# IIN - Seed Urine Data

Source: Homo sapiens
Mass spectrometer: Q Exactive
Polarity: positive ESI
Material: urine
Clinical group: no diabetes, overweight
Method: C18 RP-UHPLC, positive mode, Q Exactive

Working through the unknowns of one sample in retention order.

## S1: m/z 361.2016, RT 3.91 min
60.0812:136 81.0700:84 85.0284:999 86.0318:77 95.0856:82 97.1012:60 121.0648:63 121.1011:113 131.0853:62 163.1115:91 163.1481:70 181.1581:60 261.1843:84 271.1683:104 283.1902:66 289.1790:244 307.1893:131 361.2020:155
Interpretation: Ion C21H29O5+, likely [M+H]+ of C21H28O5; structure open. A better scan would help confirm this. Confidence 0.80.
Annotated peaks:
81.0700 C6H9+
85.0284 C4H5O2+
95.0856 C7H11+
97.1012 C7H13+
121.0648 C8H9O+
121.1011 C9H13+
131.0853 C10H11+
163.1115 C11H15O+ loss of C10H14O4
163.1481 C12H19+ loss of C9H10O5
181.1581 C12H21O+ loss of C9H8O4
261.1843 C17H25O2+ loss of C4H4O3
271.1683 C18H23O2+ loss of C3H6O3
289.1790 C18H25O3+ loss of C3H4O2
307.1893 C18H27O4+ loss of C3H2O
361.2020 C21H29O5+ precursor
Ranked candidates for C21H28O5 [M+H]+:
Cortisone, CC12CCC(=O)C=C1CCC1C2C(=O)CC2(C)C1CCC2(O)C(=O)CO 0.27
CC12CCC(=O)C=C1CCC1C2C(=O)CC2(C)C(C(=O)CO)CCC12O 0.04
CC(=O)C1CCC2C3CCC4=CC(=O)C(O)(O)CC4(C)C3C(=O)CC12C 0.04
none of these 0.65

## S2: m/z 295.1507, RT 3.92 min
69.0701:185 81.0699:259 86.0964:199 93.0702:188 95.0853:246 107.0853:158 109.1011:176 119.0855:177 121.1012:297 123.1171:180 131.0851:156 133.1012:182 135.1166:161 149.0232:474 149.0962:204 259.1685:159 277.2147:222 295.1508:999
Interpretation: By mass alone: 135.1166 C10H15+, 133.1012 C10H13+, 131.0851 C10H11+, 123.1171 C9H15+, 121.1012 C9H13+, 119.0855 C9H11+, 109.1011 C8H13+, 107.0853 C8H11+, 95.0853 C7H11+, 93.0702 C7H9+, 86.0964 C5H12N+, 81.0699 C6H9+, 69.0701 C5H9+. Often a marker: 86.0964 (leucine or isoleucine immonium); isomers are possible. Formula: undetermined. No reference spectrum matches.

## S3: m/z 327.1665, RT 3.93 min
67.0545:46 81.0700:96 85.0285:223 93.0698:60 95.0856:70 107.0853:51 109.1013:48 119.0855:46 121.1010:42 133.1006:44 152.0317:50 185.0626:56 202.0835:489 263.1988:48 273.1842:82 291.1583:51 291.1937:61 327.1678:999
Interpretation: By mass alone: 133.1006 C10H13+, 121.1010 C9H13+, 119.0855 C9H11+, 109.1013 C8H13+, 107.0853 C8H11+, 95.0856 C7H11+, 93.0698 C7H9+, 85.0285 C4H5O2+, 81.0700 C6H9+, 67.0545 C5H7+. Formula: undetermined. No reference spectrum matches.

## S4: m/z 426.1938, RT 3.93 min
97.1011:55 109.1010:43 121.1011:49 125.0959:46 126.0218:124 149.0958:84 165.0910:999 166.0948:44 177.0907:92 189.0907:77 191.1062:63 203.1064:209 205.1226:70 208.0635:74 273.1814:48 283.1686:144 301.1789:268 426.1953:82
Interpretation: Ion C21H32NO6S+, likely [M+H]+ of C21H31NO6S; structure open. Confidence 0.81.
Annotated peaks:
97.1011 C7H13+
109.1010 C8H13+
121.1011 C9H13+
125.0959 C8H13O+
126.0218 C2H8NO3S+
149.0958 C10H13O+
165.0910 C10H13O2+
177.0907 C11H13O2+
189.0907 C12H13O2+
191.1062 C12H15O2+
203.1064 C13H15O2+
205.1226 C13H17O2+
208.0635 C7H14NO4S+
283.1686 C19H23O2+ loss of C2H9NO4S
301.1789 C19H25O3+ loss of C2H7NO3S
426.1953 C21H32NO6S+ precursor

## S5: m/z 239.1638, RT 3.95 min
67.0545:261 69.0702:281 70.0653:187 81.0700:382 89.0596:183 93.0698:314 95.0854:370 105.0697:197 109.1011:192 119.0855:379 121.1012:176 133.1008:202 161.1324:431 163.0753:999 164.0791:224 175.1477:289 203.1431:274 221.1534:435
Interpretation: Precursor loses H2O to 221.1534, 2 H2O to 203.1431, CH2O2 + H2O to 175.1477. By mass alone: 161.1324 C12H17+, 133.1008 C10H13+, 121.1012 C9H13+, 119.0855 C9H11+, 109.1011 C8H13+, 105.0697 C8H9+, 95.0854 C7H11+, 93.0698 C7H9+, 89.0596 C4H9O2+, 81.0700 C6H9+, 69.0702 C5H9+, 67.0545 C5H7+. Often a marker: 89.0596 (polyethylene glycol unit); isomers are possible. Formula: undetermined. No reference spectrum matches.

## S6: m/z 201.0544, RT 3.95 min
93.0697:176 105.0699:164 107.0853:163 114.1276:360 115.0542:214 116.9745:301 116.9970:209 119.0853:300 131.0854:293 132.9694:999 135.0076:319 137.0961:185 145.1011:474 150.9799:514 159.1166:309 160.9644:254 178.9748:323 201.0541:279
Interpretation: Ion formula probably C12H9O3+. Much of the strong signal is not assigned to this ion.

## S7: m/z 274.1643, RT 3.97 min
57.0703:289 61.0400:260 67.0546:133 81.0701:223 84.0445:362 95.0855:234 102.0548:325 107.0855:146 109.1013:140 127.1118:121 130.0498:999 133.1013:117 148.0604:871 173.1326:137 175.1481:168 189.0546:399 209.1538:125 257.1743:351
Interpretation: Likely Glu-C8:0, CCCCCCCC(=O)NC(CCC(=O)O)C(=O)O (C13H23NO5, [M+H]+). Class: Carboxylic acids and derivatives. Confidence 0.77.
Annotated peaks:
57.0703 C4H9+ (piece *CCCC)
67.0546 C5H7+
81.0701 C6H9+ loss of C7H15NO5
84.0445 C4H6NO+ loss of C9H18O4
95.0855 C7H11+ loss of C6H13NO5
102.0548 C4H8NO2+ loss of C9H16O3
107.0855 C8H11+ loss of C5H13NO5
109.1013 C8H13+ loss of C5H11NO5
127.1118 C8H15O+ (piece *C(=O)CCCCCCC)
130.0498 C5H8NO3+ loss of C8H16O2
133.1013 C10H13+ loss of C3H11NO5
148.0604 C5H10NO4+ (piece *NC(CCC(=O)O)C(=O)O)
Ranked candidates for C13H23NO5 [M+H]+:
Glu-C8:0, CCCCCCCC(=O)NC(CCC(=O)O)C(=O)O 0.77
none of these 0.23

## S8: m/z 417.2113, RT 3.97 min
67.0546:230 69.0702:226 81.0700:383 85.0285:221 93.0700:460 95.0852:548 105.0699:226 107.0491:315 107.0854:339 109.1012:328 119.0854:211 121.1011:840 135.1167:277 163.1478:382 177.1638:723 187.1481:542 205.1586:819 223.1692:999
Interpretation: Ion formula probably C20H33O9+. Confidence 0.63.
Annotated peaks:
67.0546 C5H7+
69.0702 C5H9+
81.0700 C6H9+
85.0285 C4H5O2+
93.0700 C7H9+
95.0852 C7H11+
105.0699 C8H9+
107.0491 C7H7O+
107.0854 C8H11+
109.1012 C8H13+
119.0854 C9H11+
121.1011 C9H13+
135.1167 C10H15+
163.1478 C12H19+
177.1638 C13H21+
187.1481 C14H19+
205.1586 C14H21O+
223.1692 C14H23O2+ loss of C6H10O7

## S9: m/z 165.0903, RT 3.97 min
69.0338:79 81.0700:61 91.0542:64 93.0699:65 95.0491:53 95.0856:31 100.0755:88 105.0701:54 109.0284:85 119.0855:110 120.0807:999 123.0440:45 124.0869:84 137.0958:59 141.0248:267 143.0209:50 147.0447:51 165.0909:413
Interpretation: Precursor loses CH2O2 to 119.0855. By mass alone: 137.0958 C9H13O+, 124.0869 C6H10N3+, 120.0807 C8H10N+, 119.0855 C9H11+, 109.0284 C6H5O2+, 105.0701 C8H9+, 95.0491 C6H7O+, 93.0699 C7H9+, 91.0542 C7H7+, 81.0700 C6H9+, 69.0338 C4H5O+. Often a marker: 120.0807 (phenylalanine immonium); isomers are possible. Formula: undetermined. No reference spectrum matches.

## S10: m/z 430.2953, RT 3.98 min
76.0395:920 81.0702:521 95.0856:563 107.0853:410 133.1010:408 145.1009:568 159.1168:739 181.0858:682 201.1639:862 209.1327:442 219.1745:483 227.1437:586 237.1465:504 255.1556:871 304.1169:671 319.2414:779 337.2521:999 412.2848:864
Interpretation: Likely glycohyocholic acid, CC(CCC(=O)NCC(=O)O)C1CCC2C3C(O)C(O)C4CC(O)CCC4(C)C3CCC12C (C26H43NO6, [M+H-2H2O]+). Class: Steroids and steroid derivatives. A better scan would help confirm this. Confidence 0.79.
Annotated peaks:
76.0395 C2H6NO2+
81.0702 C6H9+
95.0856 C7H11+
107.0853 C8H11+
133.1010 C10H13+
145.1009 C11H13+
159.1168 C12H15+
181.0858 C10H13O3+
201.1639 C15H21+
209.1327 C16H17+
219.1745 C15H23O+
227.1437 C16H19O+
319.2414 C24H31+ loss of C2H9NO4
337.2521 C24H33O+ loss of C2H7NO3
412.2848 C26H38NO3+ loss of H2O
Ranked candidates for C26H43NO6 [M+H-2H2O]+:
glycohyocholic acid, CC(CCC(=O)NCC(=O)O)C1CCC2C3C(O)C(O)C4CC(O)CCC4(C)C3CCC12C 0.79
none of these 0.21

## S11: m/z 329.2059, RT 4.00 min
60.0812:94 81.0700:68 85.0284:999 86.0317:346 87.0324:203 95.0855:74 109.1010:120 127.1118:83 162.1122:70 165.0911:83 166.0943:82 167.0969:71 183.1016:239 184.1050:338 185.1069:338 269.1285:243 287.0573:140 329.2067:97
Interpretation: Ion formula probably C16H29N2O5+. Another ion of the same compound would help confirm this.

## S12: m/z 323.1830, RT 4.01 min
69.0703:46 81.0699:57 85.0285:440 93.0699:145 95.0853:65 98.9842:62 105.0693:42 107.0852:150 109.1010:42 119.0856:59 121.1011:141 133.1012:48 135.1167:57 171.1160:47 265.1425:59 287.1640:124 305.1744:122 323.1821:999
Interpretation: By mass alone: 171.1160 C13H15+, 135.1167 C10H15+, 133.1012 C10H13+, 121.1011 C9H13+, 119.0856 C9H11+, 109.1010 C8H13+, 107.0852 C8H11+, 105.0693 C8H9+, 95.0853 C7H11+, 93.0699 C7H9+, 85.0285 C4H5O2+, 81.0699 C6H9+, 69.0703 C5H9+. Formula: undetermined. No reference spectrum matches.

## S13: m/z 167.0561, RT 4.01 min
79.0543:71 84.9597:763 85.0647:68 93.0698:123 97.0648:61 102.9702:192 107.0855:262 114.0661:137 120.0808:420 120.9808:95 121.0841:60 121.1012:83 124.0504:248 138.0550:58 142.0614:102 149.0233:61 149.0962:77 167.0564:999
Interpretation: Ion C6H7N4O2+, likely [M+H]+ of C6H6N4O2; structure open. Much of the strong signal is not assigned to this ion.

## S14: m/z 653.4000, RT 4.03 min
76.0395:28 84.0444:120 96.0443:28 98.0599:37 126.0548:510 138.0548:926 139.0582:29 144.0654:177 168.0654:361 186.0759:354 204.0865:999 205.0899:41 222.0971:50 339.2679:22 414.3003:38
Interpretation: [M+H]+ of C34H56N2O10; a weak lead is CC(=O)NC1C(OC2CCC3(C)C(C2)CC(O)C2C3CCC3(C)C(C(C)CCC(=O)NCC(=O)O)CCC23)OC(CO)C(O)C1O or something close to it. Class: Steroids and steroid derivatives. Confidence 0.51.
Annotated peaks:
84.0444 C4H6NO+
126.0548 C6H8NO2+
138.0548 C7H8NO2+
144.0654 C6H10NO3+
168.0654 C8H10NO3+
186.0759 C8H12NO4+
204.0865 C8H14NO5+
222.0971 C8H16NO6+
Ranked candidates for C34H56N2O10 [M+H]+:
CC(=O)NC1C(OC2CC3CC(O)CCC3(C)C3CCC4(C)C(C(C)CCC(=O)NCC(=O)O)CCC4C23)OC(CO)C(O)C1O 0.30
CC(=O)NC1C(OC2CCC3(C)C(C2)CC(O)C2C3CCC3(C)C(C(C)CCC(=O)NCC(=O)O)CCC23)OC(CO)C(O)C1O 0.20
none of these 0.50

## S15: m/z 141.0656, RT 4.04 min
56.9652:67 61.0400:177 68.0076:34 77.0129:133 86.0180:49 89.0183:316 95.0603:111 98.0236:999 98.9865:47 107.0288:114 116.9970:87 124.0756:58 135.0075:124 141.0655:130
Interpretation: Ion C6H9N2O2+, likely [M+H]+ of C6H8N2O2; structure open. Confidence 0.73.
Annotated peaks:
77.0129 C4HN2+ loss of C2H8O2
95.0603 C5H7N2+ loss of CH2O2
98.0236 C4H4NO2+ loss of C2H5N
141.0655 C6H9N2O2+ precursor

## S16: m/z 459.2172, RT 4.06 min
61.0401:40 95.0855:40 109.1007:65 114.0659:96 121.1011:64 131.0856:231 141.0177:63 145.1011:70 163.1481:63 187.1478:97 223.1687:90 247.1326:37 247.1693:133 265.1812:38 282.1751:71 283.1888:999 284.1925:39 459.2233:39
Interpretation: Ion formula probably C20H36NaO10+. A better scan would help confirm this. Confidence 0.57.
Annotated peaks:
95.0855 C7H11+
109.1007 C8H13+
121.1011 C9H13+
131.0856 C10H11+
141.0177 C6H5O4+
145.1011 C11H13+
163.1481 C12H19+
187.1478 C14H19+
223.1687 C14H23O2+
247.1693 C16H23O2+
283.1888 C14H28NaO4+ loss of C6H8O6
459.2233 C20H36NaO10+ precursor

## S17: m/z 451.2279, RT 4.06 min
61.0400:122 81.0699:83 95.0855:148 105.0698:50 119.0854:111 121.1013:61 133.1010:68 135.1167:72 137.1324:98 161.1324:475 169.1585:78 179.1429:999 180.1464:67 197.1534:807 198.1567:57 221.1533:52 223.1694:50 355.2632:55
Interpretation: By mass alone: 169.1585 C11H21O+, 161.1324 C12H17+, 137.1324 C10H17+, 135.1167 C10H15+, 133.1010 C10H13+, 121.1013 C9H13+, 119.0854 C9H11+, 95.0855 C7H11+, 81.0699 C6H9+. Formula candidates: C19H35N2O10+ (90% of fragment height). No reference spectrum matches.

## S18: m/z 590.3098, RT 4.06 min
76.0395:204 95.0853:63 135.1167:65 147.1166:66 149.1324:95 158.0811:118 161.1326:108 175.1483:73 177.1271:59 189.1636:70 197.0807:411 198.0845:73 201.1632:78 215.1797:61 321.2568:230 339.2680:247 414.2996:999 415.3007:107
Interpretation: Formula candidates: C35H44NO7+ (96% of fragment height); C28H49NO10P+ (96% of fragment height). If C35H44NO7+: peaks explained: 339.2680 C24H35O+, 321.2568 C24H33+, 215.1797 C16H23+, 201.1632 C15H21+, 197.0807 C10H13O4+, 189.1636 C14H21+, 177.1271 C12H17O+, 175.1483 C13H19+, 161.1326 C12H17+, 158.0811 C7H12NO3+, 149.1324 C11H17+, 147.1166 C11H15+, 135.1167 C10H15+, 95.0853 C7H11+, 76.0395 C2H6NO2+. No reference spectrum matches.

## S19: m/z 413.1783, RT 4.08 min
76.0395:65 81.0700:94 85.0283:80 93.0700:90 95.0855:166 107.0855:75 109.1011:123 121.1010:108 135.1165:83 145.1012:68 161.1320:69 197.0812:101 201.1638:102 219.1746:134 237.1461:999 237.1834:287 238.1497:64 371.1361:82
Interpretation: Ion C18H30NaO9+, likely [M+Na]+ of C18H30O9; structure open. Confidence 0.89.
Annotated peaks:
81.0700 C6H9+
85.0283 C4H5O2+
93.0700 C7H9+
95.0855 C7H11+
107.0855 C8H11+
109.1011 C8H13+
121.1010 C9H13+
135.1165 C10H15+
145.1012 C11H13+
161.1320 C12H17+
197.0812 C10H13O4+
201.1638 C15H21+
219.1746 C15H23O+ loss of C3H7NaO8
237.1461 C12H22NaO3+ loss of C6H8O6
237.1834 C13H26NaO2+ loss of C5H4O7

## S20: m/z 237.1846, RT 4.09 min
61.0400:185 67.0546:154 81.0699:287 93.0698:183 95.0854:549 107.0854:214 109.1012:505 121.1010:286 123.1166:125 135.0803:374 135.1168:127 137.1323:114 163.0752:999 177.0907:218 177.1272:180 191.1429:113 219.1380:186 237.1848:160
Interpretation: Composition C15H25O2+; not identified further. Confidence 1.00.
Annotated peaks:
67.0546 C5H7+ loss of C10H18O2
81.0699 C6H9+ loss of C9H16O2
93.0698 C7H9+ loss of C8H16O2
95.0854 C7H11+ loss of C8H14O2
107.0854 C8H11+ loss of C7H14O2
109.1012 C8H13+ loss of C7H12O2
121.1010 C9H13+ loss of C6H12O2
123.1166 C9H15+ loss of C6H10O2
135.0803 C9H11O+ loss of C6H14O
135.1168 C10H15+ loss of C5H10O2
137.1323 C10H17+ loss of C5H8O2
177.1272 C12H17O+ loss of C3H8O
191.1429 C13H19O+ loss of C2H6O
237.1848 C15H25O2+ precursor
Ranked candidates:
farnesoic acid, CC(C)=CCCC(C)=CCCC(C)=CC(=O)O as [M+H]+ 0.07
CC(=CC(=O)O)CCC1C(C)(C)CCCC1(C)O as [M+H-H2O]+ 0.03
none of these 0.90

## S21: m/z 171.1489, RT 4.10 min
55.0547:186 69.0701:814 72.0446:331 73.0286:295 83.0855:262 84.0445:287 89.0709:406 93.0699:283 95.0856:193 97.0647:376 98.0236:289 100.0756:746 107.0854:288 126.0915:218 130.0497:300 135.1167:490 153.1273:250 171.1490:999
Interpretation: Ion C9H19N2O+, likely [M+H]+ of C9H18N2O; structure open. Confidence 0.85.
Annotated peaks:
55.0547 C4H7+ loss of C5H12N2O
69.0701 C5H9+ loss of C4H10N2O
72.0446 C3H6NO+ loss of C6H13N
83.0855 C6H11+ loss of C3H8N2O
84.0445 C4H6NO+ loss of C5H13N
89.0709 C3H9N2O+ loss of C6H10
93.0699 C7H9+ loss of C2H10N2O
95.0856 C7H11+ loss of C2H8N2O
97.0647 C6H9O+ loss of C3H10N2
100.0756 C5H10NO+ loss of C4H9N
107.0854 C8H11+ loss of CH8N2O
126.0915 C7H12NO+ loss of C2H7N
171.1490 C9H19N2O+ precursor
Ranked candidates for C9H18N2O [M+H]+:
3-Cyclohexyl-1,1-dimethylurea, CN(C)C(=O)NC1CCCCC1 0.12
none of these 0.88

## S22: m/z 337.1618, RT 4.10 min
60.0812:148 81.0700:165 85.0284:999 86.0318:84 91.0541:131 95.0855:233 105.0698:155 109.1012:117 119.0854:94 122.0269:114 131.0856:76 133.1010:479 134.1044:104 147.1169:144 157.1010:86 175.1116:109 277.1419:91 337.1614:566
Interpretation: Ion formula probably C16H26NaO6+. Another ion of the same compound would help confirm this. Confidence 0.81.
Annotated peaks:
81.0700 C6H9+
85.0284 C4H5O2+
91.0541 C7H7+
95.0855 C7H11+
105.0698 C8H9+
109.1012 C8H13+
119.0854 C9H11+
131.0856 C10H11+
133.1010 C10H13+
147.1169 C11H15+ loss of C5H11NaO6
157.1010 C12H13+ loss of C4H13NaO6
175.1116 C12H15O+ loss of C4H11NaO5
277.1419 C14H22NaO4+ loss of C2H4O2
337.1614 C16H26NaO6+ precursor

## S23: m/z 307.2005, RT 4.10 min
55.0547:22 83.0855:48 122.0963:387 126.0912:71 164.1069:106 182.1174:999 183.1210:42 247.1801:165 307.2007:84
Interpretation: Ion formula probably C17H27N2O3+. Confidence 0.51.
Annotated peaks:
83.0855 C6H11+
122.0963 C8H12N+ loss of C9H15NO3
126.0912 C7H12NO+ loss of C10H15NO2
164.1069 C10H14NO+ loss of C7H13NO2
182.1174 C10H16NO2+ loss of C7H11NO
247.1801 C15H23N2O+ loss of C2H4O2
307.2007 C17H27N2O3+ precursor

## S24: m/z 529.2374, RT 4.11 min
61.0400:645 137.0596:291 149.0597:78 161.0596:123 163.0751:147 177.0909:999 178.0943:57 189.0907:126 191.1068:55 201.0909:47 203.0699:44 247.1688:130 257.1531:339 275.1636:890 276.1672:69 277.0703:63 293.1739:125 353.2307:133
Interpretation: Formula candidates: C24H37N2O11+ (100% of fragment height). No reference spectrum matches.

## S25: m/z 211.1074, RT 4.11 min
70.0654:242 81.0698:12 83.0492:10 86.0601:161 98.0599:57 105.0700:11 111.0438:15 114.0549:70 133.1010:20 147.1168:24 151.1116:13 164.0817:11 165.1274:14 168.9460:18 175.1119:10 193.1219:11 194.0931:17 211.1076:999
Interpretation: [M+H]+ of C10H14N2O3; a weak lead is Cyclic-Pro-hyp, O=C1C2CC(O)CN2C(=O)C2CCCN12 or something close to it. Class: Carboxylic acids and derivatives. Confidence 0.59.
Annotated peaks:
70.0654 C4H8N+ loss of C6H7NO3
81.0698 C6H9+ loss of C4H6N2O3
83.0492 C5H7O+ loss of C5H8N2O2
86.0601 C4H8NO+ loss of C6H7NO2
98.0599 C5H8NO+ loss of C5H7NO2
105.0700 C8H9+ loss of C2H6N2O3
111.0438 C6H7O2+ loss of C4H8N2O
114.0549 C5H8NO2+ loss of C5H7NO
211.1076 C10H15N2O3+ precursor
Ranked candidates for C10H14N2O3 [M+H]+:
Cyclic-Pro-hyp, O=C1C2CC(O)CN2C(=O)C2CCCN12 0.59
none of these 0.41
